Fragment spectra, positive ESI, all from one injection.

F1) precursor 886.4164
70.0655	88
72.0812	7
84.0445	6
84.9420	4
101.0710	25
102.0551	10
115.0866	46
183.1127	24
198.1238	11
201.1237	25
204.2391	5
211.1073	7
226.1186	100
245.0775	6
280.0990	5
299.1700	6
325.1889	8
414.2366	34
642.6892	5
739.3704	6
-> By mass alone: 115.0866 C5H11N2O+, 102.0551 C4H8NO2+, 101.0710 C4H9N2O+, 84.0445 C4H6NO+, 72.0812 C4H10N+, 70.0655 C4H8N+. Commonly read as 70.0655 (proline immonium), though other structures fit. RT = 134 s

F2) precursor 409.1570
56.0500	22	C3H6N+
61.0109	5	C2H5S+
70.0654	19	C4H8N+
72.0810	6	C4H10N+
84.0447	5	C4H6NO+
104.0528	100	C4H10NS+
136.0759	6	C8H10NO+
149.0744	30	C5H13N2OS+
220.2154	4
235.1071	5	C12H15N2O3+ loss of C3H14N2O2S2
243.0809	6	C10H15N2O3S+ loss of C5H14N2O2S
260.1060	41	C10H18N3O3S+ loss of C5H11NO2S
-> [M+H]+ of C15H28N4O5S2; a weak lead is Met-Gln-Met, CSCCC(N)C(=O)NC(CCC(N)=O)C(=O)NC(CCSC)C(=O)O or something close to it. RT = 91 s.
Ranked candidates for C15H28N4O5S2 [M+H]+: Met-Gln-Met, CSCCC(N)C(=O)NC(CCC(N)=O)C(=O)NC(CCSC)C(=O)O 52% | other 48%

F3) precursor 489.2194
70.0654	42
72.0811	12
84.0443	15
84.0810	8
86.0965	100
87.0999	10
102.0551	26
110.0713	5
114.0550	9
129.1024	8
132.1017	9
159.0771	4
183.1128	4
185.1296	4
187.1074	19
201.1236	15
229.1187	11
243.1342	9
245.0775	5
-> By mass alone: 132.1017 C6H14NO2+, 129.1024 C6H13N2O+, 114.0550 C5H8NO2+, 102.0551 C4H8NO2+, 86.0965 C5H12N+, 84.0810 C5H10N+, 84.0443 C4H6NO+, 72.0811 C4H10N+, 70.0654 C4H8N+. Commonly read as 86.0965 (leucine or isoleucine immonium), 84.0443 (glutamate or glutamine fragment), 70.0654 (proline immonium), though other structures fit. Ranked ion formulas (unconfirmed): C20H33N4O10+ 0.25. RT = 152 s

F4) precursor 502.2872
56.8897	5
66.9399	6
70.0655	13	C4H8N+
72.0812	48	C4H10N+
86.0966	97	C5H12N+
90.0550	69	C3H8NO2+
113.1173	6
155.0813	25	C7H11N2O2+
168.0609	7	C3H10N3O5+
173.0926	8	C7H13N2O3+
183.0765	38	C8H11N2O3+
185.1651	100	C10H21N2O+
201.1236	9	C9H17N2O3+
213.1604	54	C11H21N2O2+
275.8994	7
290.1357	11	C11H20N3O6+
314.7336	7
342.2016	12	C16H28N3O5+ loss of C6H12N2O3
381.2100	7
-> C22H40N5O8+; most likely C22H39N5O8 as [M+H]+. No structure assigned. Likely class: Polypeptides. RT = 77 s

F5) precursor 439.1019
50.0139	4
64.0852	4
65.0776	4
70.0655	70	C4H8N+
72.0810	30	C4H10N+
74.0603	19	C3H8NO+
78.0805	5
84.0444	11	C4H6NO+
84.0808	25	C5H10N+
86.0966	100	C5H12N+
87.0555	6	C3H7N2O+
87.1001	7
99.0442	5	C5H7O2+
102.0549	6	C4H8NO2+
120.0810	12	C8H10N+
129.1019	9	C6H13N2O+
136.0616	8
143.1181	55	C7H15N2O+
147.1128	7
171.1129	11	C8H15N2O2+
173.1284	27
243.0866	9
341.1270	6
439.1005	31	precursor
-> Best ion formula, uncertain: C17H20N4O8P+. A better scan would help confirm this. RT = 130 s.
Ranked candidates for C17H19N4O8P [M+H]+: Cc1cc2nc3c(O)nc(=O)nc-3n(CC(O)C(O)C3COP(=O)(O)O3)c2cc1C 17% | other 83%

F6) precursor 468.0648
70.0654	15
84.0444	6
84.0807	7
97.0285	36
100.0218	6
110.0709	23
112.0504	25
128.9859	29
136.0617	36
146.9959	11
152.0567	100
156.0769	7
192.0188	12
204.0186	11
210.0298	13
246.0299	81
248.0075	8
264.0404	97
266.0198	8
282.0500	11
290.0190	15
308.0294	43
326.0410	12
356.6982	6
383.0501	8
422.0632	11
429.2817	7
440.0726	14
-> By mass alone: 156.0769 C6H10N3O2+, 136.0617 C5H6N5+, 112.0504 C4H6N3O+, 110.0709 C5H8N3+, 97.0285 C5H5O2+, 84.0807 C5H10N+, 84.0444 C4H6NO+, 70.0654 C4H8N+. Commonly read as 136.0617 (protonated adenine), 110.0709 (histidine immonium), though other structures fit. RT = 36 s

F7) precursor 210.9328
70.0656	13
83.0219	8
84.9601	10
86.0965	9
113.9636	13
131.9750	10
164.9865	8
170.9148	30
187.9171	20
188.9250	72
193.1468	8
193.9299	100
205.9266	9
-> Reads as inorganic or metal-containing ion. RT = 48 s

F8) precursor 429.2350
70.0655	100	C4H8N+
72.0812	16	C4H10N+
76.9603	6
84.0810	9	C5H10N+
86.0967	27	C5H12N+
114.0661	12	C4H8N3O+
116.0706	11	C5H10NO2+
129.1026	14	C6H13N2O+
169.1335	34	C9H17N2O+
187.1083	24	C8H15N2O3+
197.1284	29	C10H17N2O2+
330.1673	11
371.2530	8
393.9093	7
429.2407	7
-> C19H33N4O7+; most likely C19H32N4O7 as [M+H]+. No structure assigned. RT = 43 s
